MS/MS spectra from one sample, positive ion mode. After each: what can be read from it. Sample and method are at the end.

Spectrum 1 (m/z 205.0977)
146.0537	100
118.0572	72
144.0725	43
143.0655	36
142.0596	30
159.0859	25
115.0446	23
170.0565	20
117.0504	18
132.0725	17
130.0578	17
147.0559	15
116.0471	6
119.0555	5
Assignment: The ion is C11H13N2O2+. This scan alone may not settle the call. Some main peaks are unassigned, so the spectrum may be mixed. Retention 1.8 min.

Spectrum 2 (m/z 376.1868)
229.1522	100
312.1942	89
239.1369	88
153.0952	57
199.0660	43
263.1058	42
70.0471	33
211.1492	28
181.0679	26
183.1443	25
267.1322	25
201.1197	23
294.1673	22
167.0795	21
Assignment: Ion formula probably C19H26N3O5+. This scan alone may not settle the call. Estimated probability 0.70. Retention 1.8 min.
Fragment ions: m/z 294.1673 C16H24NO4+ | m/z 267.1322 C13H19N2O4+ | m/z 263.1058 C18H15O2+ | m/z 239.1369 C12H19N2O3+ | m/z 229.1522 C11H21N2O3+ | m/z 211.1492 C16H19+
Structure candidates for C19H25N3O5 [M+H]+, most likely first: 24% Pro-Tyr-Pro, O=C(NC(Cc1ccc(O)cc1)C(=O)N1CCCC1C(=O)O)C1CCCN1 | 76% not listed

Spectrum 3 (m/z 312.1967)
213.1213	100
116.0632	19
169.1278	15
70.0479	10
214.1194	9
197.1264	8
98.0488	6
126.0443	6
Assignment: Ion formula probably C20H26NO2+. This scan alone may not settle the call. Some main peaks are unassigned, so the spectrum may be mixed. Retention 1.9 min.

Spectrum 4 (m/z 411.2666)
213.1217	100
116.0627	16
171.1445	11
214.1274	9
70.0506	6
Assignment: Likely CC(C)C(N)C(=O)NC(C(=O)N1CCCC1C(=O)N1CCCC1C(=O)O)C(C)C or a close isomer (C20H34N4O5, [M+H]+). Estimated probability 0.76. Retention 2.0 min.
Structure candidates for C20H34N4O5 [M+H]+, most likely first: 76% CC(C)C(N)C(=O)NC(C(=O)N1CCCC1C(=O)N1CCCC1C(=O)O)C(C)C | 24% not listed

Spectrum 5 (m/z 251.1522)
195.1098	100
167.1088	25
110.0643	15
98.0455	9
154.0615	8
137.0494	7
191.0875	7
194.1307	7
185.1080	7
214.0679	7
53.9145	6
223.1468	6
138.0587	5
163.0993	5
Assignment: The ion is C12H19N4O2+. This scan alone may not settle the call. Some main peaks are unassigned, so the spectrum may be mixed. Retention 0.7 min.

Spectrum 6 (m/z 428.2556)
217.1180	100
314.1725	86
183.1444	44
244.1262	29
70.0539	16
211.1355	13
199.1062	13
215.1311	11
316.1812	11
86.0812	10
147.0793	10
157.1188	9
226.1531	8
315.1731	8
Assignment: C19H34N5O6+; most likely C19H33N5O6 as [M+H]+. No structure assigned. This scan alone may not settle the call. Estimated probability 0.76. Retention 2.0 min.
Fragment ions: m/z 314.1725 C14H24N3O5+ | m/z 244.1262 C5H18N5O6+ | m/z 217.1180 C9H17N2O4+ | m/z 147.0793 C10H11O+
Structure candidates for C19H33N5O6 [M+H]+, most likely first: 9% CCC(C)C(NC(=O)C(C)N)C(=O)N1CCCC1C(=O)NC(CCC(N)=O)C(=O)O (in silico) | 6% CC(C)CC(NC(=O)C(C)N)C(=O)N1CCCC1C(=O)NC(CCC(N)=O)C(=O)O (in silico) | 85% not listed

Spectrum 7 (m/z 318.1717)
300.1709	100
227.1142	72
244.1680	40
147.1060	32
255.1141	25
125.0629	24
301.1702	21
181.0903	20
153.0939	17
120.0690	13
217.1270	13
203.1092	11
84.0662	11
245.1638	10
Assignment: Ion formula probably C18H24NO4+. This scan alone may not settle the call. Some main peaks are unassigned, so the spectrum may be mixed. Retention 2.1 min.

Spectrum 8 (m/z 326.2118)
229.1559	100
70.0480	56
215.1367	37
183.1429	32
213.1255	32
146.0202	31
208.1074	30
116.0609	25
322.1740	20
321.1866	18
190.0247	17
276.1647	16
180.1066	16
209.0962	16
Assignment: Ion formula probably C16H28N3O4+. This scan alone may not settle the call. Estimated probability 0.76. Retention 2.2 min.
Fragment ions: m/z 229.1559 C11H21N2O3+ | m/z 215.1367 C10H19N2O3+ | m/z 208.1074 C10H14N3O2+ | m/z 146.0202 C3H4N3O4+
Structure candidates for C16H27N3O4 [M+H]+, most likely first: 15% Ile-Pro-Pro, CCC(C)C(N)C(=O)N1CCCC1C(=O)N1CCCC1C(=O)O | 14% Leu-Pro-Pro, CC(C)CC(N)C(=O)N1CCCC1C(=O)N1CCCC1C(=O)O | 6% Pro-Ile-Pro, CCC(C)C(NC(=O)C1CCCN1)C(=O)N1CCCC1C(=O)O | 3% Pro-Leu-Pro, CC(C)CC(NC(=O)C1CCCN1)C(=O)N1CCCC1C(=O)O | 62% not listed

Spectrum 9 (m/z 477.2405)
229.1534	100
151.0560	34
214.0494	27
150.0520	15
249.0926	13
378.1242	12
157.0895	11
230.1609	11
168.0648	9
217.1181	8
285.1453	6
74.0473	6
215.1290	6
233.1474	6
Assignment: C20H37N4O7S+; most likely C20H36N4O7S as [M+H]+. No structure assigned. This scan alone may not settle the call. Estimated probability 0.80. Retention 2.0 min.
Fragment ions: m/z 233.1474 C10H21N2O4+ | m/z 229.1534 C11H21N2O3+ | m/z 217.1181 C9H17N2O4+ | m/z 168.0648 C8H10NO3+
Structure candidates for C20H36N4O7S [M+H]+, most likely first: 7% CCC(C)C(NC(=O)C1CCCN1C(=O)C(CCS(C)=O)NC(=O)C(N)C(C)O)C(=O)O (in silico) | 3% CC(C)CC(NC(=O)C1CCCN1C(=O)C(CCS(C)=O)NC(=O)C(N)C(C)O)C(=O)O (in silico) | 90% not listed

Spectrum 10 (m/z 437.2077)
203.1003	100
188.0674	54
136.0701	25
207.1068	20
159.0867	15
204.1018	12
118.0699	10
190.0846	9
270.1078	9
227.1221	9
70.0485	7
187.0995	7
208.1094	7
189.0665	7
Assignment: C20H29N4O7+; most likely C20H28N4O7 as [M+H]+. No structure assigned. This scan alone may not settle the call. Estimated probability 0.86. Retention 1.8 min.
Fragment ions: m/z 270.1078 C11H16N3O5+ | m/z 227.1221 C7H19N2O6+ | m/z 207.1068 C6H15N4O4+ | m/z 203.1003 C8H15N2O4+ | m/z 189.0665 C10H9N2O2+ | m/z 188.0674 C6H10N3O4+ | m/z 159.0867 C5H11N4O2+ | m/z 136.0701 C3H10N3O3+
Structure candidates for C20H28N4O7 [M+H]+, most likely first: 17% CC(N)C(=O)NC(Cc1ccc(O)cc1)C(=O)N1CCCC1C(=O)NC(CO)C(=O)O (in silico) | 83% not listed

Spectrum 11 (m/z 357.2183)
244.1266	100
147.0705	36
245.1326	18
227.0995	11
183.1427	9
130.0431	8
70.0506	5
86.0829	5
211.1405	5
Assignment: Tentatively Ile-Pro-Gln, CCC(C)C(N)C(=O)N1CCCC1C(=O)NC(CCC(N)=O)C(=O)O or a related isomer (C16H28N4O5, [M+H]+). Estimated probability 0.52. Retention 1.7 min.
Fragment ions: m/z 244.1266 C10H18N3O4+ | m/z 211.1405 C6H19N4O4+
Structure candidates for C16H28N4O5 [M+H]+, most likely first: 26% Ile-Pro-Gln, CCC(C)C(N)C(=O)N1CCCC1C(=O)NC(CCC(N)=O)C(=O)O | 15% Leu-Pro-Gln, CC(C)CC(N)C(=O)N1CCCC1C(=O)NC(CCC(N)=O)C(=O)O | 59% not listed

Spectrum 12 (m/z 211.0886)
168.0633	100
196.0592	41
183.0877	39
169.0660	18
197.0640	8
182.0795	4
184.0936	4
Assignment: Ion formula probably C13H11N2O+. This scan alone may not settle the call. Some main peaks are unassigned, so the spectrum may be mixed. Retention 1.9 min.

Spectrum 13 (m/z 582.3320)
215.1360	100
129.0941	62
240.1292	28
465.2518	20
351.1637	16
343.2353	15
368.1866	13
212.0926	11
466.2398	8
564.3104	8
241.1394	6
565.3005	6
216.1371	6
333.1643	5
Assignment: C26H44N7O8+; most likely C26H43N7O8 as [M+H]+. No structure assigned. This scan alone may not settle the call. Estimated probability 0.79. Retention 1.8 min.
Fragment ions: m/z 565.3005 C26H41N6O8+ | m/z 564.3104 C26H42N7O7+ | m/z 368.1866 C11H26N7O7+ | m/z 240.1292 C6H18N5O5+
Structure candidates for C26H43N7O8 [M+H]+, most likely first: 12% CC(C)C(NC(=O)C1CCCN1C(=O)C(CCCCN)NC(=O)C(CCC(N)=O)NC(=O)C1CCC(=O)N1)C(=O)O (in silico) | 88% not listed

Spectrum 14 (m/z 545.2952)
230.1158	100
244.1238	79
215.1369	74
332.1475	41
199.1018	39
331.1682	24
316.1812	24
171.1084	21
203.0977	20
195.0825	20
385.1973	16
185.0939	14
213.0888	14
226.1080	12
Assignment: C23H41N6O9+; most likely C23H40N6O9 as [M+H]+. No structure assigned. This scan alone may not settle the call. Estimated probability 0.92. Retention 1.9 min.
Fragment ions: m/z 332.1475 C13H22N3O7+ | m/z 331.1682 C11H27N2O9+ | m/z 316.1812 C9H26N5O7+ | m/z 244.1238 C5H18N5O6+ | m/z 199.1018 C4H15N4O5+
Structure candidates for C23H40N6O9 [M+H]+, most likely first: 19% CC(C)C(NC(=O)C1CCCN1C(=O)C(NC(=O)C(CCC(N)=O)NC(=O)C(N)C(C)O)C(C)O)C(=O)O (in silico) | 81% not listed

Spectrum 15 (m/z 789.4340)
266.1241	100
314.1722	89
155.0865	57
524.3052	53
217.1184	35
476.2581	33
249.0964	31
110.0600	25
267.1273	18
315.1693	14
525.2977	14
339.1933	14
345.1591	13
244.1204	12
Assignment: Ion formula probably C36H57N10O10+. This scan alone may not settle the call. Estimated probability 0.62. Retention 2.1 min.
Fragment ions: m/z 155.0865 C12H11+ | m/z 110.0600 C6H8NO+

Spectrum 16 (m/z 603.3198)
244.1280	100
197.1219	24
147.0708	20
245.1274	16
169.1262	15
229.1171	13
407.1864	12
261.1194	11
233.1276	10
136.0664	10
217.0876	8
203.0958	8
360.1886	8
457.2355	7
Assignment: Ion formula probably C29H43N6O8+. This scan alone may not settle the call. Estimated probability 0.68. Retention 2.0 min.
Fragment ions: m/z 261.1194 C9H17N4O5+ | m/z 245.1274 C14H17N2O2+ | m/z 233.1276 C13H17N2O2+
Structure candidates for C29H42N6O8 [M+H]+, most likely first: 25% CC(C)C(N)C(=O)N1CCCC1C(=O)NC(Cc1ccc(O)cc1)C(=O)N1CCCC1C(=O)NC(CCC(N)=O)C(=O)O | 4% CC(C)C(NC(=O)C1CCCN1)C(=O)NC(Cc1ccc(O)cc1)C(=O)NC(CCC(N)=O)C(=O)N1CCCC1C(=O)O (in silico) | 71% not listed

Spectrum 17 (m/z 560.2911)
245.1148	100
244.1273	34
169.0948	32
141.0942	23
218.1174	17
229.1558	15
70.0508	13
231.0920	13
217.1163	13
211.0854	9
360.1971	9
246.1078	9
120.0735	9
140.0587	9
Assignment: C24H42N5O10+; most likely C24H41N5O10 as [M+H]+. No structure assigned. Class: Polypeptides. This scan alone may not settle the call. Estimated probability 0.91. Retention 2.2 min.
Fragment ions: m/z 360.1971 C12H30N3O9+ | m/z 246.1078 C9H16N3O5+ | m/z 229.1558 C11H21N2O3+ | m/z 218.1174 C13H16NO2+ | m/z 211.0854 C13H11N2O+
Structure candidates for C24H41N5O10 [M+H]+, most likely first: 11% CCC(C)C(NC(=O)C(CCC(=O)O)NC(=O)C(N)C(C)O)C(=O)N1CCCC1C(=O)NC(C(=O)O)C(C)O (in silico) | 7% CC(C)CC(NC(=O)C(CCC(=O)O)NC(=O)C(N)C(C)O)C(=O)N1CCCC1C(=O)NC(C(=O)O)C(C)O (in silico) | 82% not listed

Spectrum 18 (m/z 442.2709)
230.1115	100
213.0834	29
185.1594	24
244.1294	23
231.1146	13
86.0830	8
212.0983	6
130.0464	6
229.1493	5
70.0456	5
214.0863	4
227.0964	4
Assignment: Ion formula probably C20H36N5O6+. This scan alone may not settle the call. Estimated probability 0.75. Retention 1.8 min.
Fragment ions: m/z 244.1294 C10H18N3O4+ | m/z 227.0964 C5H15N4O6+ | m/z 213.0834 C4H13N4O6+
Structure candidates for C20H35N5O6 [M+H]+, most likely first: 7% CCC(C)C(N)C(=O)NC(C(=O)N1CCCC1C(=O)NC(CC(N)=O)C(=O)O)C(C)C (in silico) | 3% CC(C)CC(N)C(=O)NC(C(=O)N1CCCC1C(=O)NC(CC(N)=O)C(=O)O)C(C)C (in silico) | 90% not listed

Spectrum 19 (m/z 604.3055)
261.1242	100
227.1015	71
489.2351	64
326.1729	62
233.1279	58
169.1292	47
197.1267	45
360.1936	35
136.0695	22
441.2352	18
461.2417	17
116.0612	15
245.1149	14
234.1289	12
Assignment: Likely beta-casochemotide-1, CC(C)C(NC(=O)C1CCCN1C(=O)C(N)Cc1ccc(O)cc1)C(=O)NC(CCC(=O)O)C(=O)N1CCCC1C(=O)O or a close isomer (C29H41N5O9, [M+H]+). Class: Polypeptides. Estimated probability 0.73. Retention 2.3 min.
Fragment ions: m/z 489.2351 C24H33N4O7+ | m/z 261.1242 C14H17N2O3+ | m/z 233.1279 C13H17N2O2+ | m/z 227.1015 C10H15N2O4+
Structure candidates for C29H41N5O9 [M+H]+, most likely first: 73% beta-casochemotide-1, CC(C)C(NC(=O)C1CCCN1C(=O)C(N)Cc1ccc(O)cc1)C(=O)NC(CCC(=O)O)C(=O)N1CCCC1C(=O)O | 27% not listed

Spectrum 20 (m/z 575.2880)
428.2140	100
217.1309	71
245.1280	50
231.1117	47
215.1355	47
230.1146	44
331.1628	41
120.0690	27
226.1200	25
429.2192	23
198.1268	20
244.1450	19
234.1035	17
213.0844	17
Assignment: Tentatively NC(=O)CCC(NC(=O)C1CCCN1C(=O)C1CCCN1C(=O)C(N)Cc1ccccc1)C(=O)NC(CO)C(=O)O or a related isomer (C27H38N6O8, [M+H]+). This scan alone may not settle the call. Estimated probability 0.70. Retention 2.1 min.
Fragment ions: m/z 245.1280 C14H17N2O2+ | m/z 244.1450 C14H18N3O+ | m/z 234.1035 C15H12N3+ | m/z 231.1117 C13H15N2O2+ | m/z 230.1146 C9H16N3O4+ | m/z 198.1268 C14H16N+
Structure candidates for C27H38N6O8 [M+H]+, most likely first: 70% NC(=O)CCC(NC(=O)C1CCCN1C(=O)C1CCCN1C(=O)C(N)Cc1ccccc1)C(=O)NC(CO)C(=O)O | 30% not listed

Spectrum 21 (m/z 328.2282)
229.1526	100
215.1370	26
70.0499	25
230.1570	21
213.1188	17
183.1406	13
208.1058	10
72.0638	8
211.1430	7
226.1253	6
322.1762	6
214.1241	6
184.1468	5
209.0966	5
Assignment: Ion formula probably C21H30NO2+. This spectrum alone may not be enough to confirm it. Some main peaks are unassigned, so the spectrum may be mixed. Retention 2.2 min.

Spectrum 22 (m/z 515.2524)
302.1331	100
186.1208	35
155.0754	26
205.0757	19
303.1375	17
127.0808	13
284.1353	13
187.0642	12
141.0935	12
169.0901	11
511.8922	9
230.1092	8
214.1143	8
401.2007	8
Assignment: C21H35N6O9+; most likely C21H34N6O9 as [M+H]+. No structure assigned. This scan alone may not settle the call. Estimated probability 0.79. Retention 1.8 min.
Fragment ions: m/z 205.0757 C14H9N2+

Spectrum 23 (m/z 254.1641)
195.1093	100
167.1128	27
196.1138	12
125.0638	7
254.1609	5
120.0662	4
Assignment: Ion formula probably C11H20N5O2+. This scan alone may not settle the call. Estimated probability 0.59. Retention 0.6 min.
Structure candidates for C11H19N5O2 [M+H]+, most likely first: 26% Verpacamide A, NC(N)=NCCCC1NC(=O)C2CCCN2C1=O | 74% not listed

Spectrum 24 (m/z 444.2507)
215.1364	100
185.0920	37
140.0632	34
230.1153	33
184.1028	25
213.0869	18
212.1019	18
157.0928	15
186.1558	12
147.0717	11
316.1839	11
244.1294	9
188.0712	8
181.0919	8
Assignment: C19H34N5O7+; most likely C19H33N5O7 as [M+H]+. No structure assigned. This scan alone may not settle the call. Estimated probability 0.78. Retention 1.7 min.
Fragment ions: m/z 244.1294 C10H18N3O4+ | m/z 213.0869 C9H13N2O4+ | m/z 212.1019 C9H14N3O3+ | m/z 188.0712 C11H10NO2+ | m/z 185.0920 C8H13N2O3+ | m/z 181.0919 C4H13N4O4+
Structure candidates for C19H33N5O7 [M+H]+, most likely first: 10% CC(C)C(NC(=O)C1CCCN1C(=O)C(NC(=O)C(N)CCC(N)=O)C(C)O)C(=O)O (in silico) | 90% not listed

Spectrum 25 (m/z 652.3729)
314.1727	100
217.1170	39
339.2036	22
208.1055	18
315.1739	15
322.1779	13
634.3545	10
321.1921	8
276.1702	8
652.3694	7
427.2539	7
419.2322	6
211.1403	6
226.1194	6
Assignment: C30H50N7O9+; most likely C30H49N7O9 as [M+H]+. No structure assigned. Estimated probability 0.90. Retention 2.1 min.
Fragment ions: m/z 652.3694 C30H50N7O9+ (precursor) | m/z 634.3545 C30H48N7O8+ | m/z 276.1702 C15H22N3O2+ | m/z 226.1194 C10H16N3O3+ | m/z 211.1403 C6H19N4O4+
Structure candidates for C30H49N7O9 [M+H]+, most likely first: 13% CC(C)CC(NC(=O)C1CCCN1C(=O)C(N)CCC(N)=O)C(=O)N1CCCC1C(=O)N1CCCC1C(=O)NC(C(=O)O)C(C)O (in silico) | 87% not listed

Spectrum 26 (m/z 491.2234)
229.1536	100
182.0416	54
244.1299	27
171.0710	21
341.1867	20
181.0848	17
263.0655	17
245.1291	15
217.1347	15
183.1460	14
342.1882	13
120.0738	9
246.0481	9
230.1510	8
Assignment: C20H35N4O8S+; most likely C20H34N4O8S as [M+H]+. No structure assigned. This scan alone may not settle the call. Estimated probability 0.77. Retention 2.0 min.
Fragment ions: m/z 244.1299 C10H18N3O4+ | m/z 230.1510 C10H20N3O3+ | m/z 229.1536 C11H21N2O3+ | m/z 182.0416 C3H8N3O6+ | m/z 181.0848 C10H13O3+

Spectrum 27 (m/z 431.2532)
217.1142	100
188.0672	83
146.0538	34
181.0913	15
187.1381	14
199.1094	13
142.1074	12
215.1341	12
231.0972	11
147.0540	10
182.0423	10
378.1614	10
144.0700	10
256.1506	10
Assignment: Ion formula probably C24H35N2O5+. This scan alone may not settle the call. Some main peaks are unassigned, so the spectrum may be mixed. Retention 1.7 min.

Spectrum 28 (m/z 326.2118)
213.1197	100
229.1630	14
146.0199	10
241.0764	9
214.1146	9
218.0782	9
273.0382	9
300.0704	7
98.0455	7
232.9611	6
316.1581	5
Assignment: Ion formula probably C16H28N3O4+. This scan alone may not settle the call. Some main peaks are unassigned, so the spectrum may be mixed. Retention 1.2 min.

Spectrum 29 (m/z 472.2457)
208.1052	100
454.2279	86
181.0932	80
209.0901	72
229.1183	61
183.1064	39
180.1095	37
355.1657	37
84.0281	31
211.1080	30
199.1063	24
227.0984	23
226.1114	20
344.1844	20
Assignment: Ion formula probably C20H34N5O8+. This scan alone may not settle the call. Estimated probability 0.69. Retention 1.9 min.
Fragment ions: m/z 454.2279 C20H32N5O7+ | m/z 229.1183 C10H17N2O4+ | m/z 227.0984 C5H15N4O6+ | m/z 226.1114 C12H12N5+ | m/z 211.1080 C10H15N2O3+ | m/z 208.1052 C5H14N5O4+ | m/z 181.0932 C4H13N4O4+

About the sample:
Organism: Pseudomonas aeruginosa
Instrument: microTOF LC
Study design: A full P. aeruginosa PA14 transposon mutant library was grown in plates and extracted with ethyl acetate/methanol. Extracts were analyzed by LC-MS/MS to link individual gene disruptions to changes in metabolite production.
Extract: ethyl acetate/methanol
Genotype: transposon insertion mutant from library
Strain: PA14
Study: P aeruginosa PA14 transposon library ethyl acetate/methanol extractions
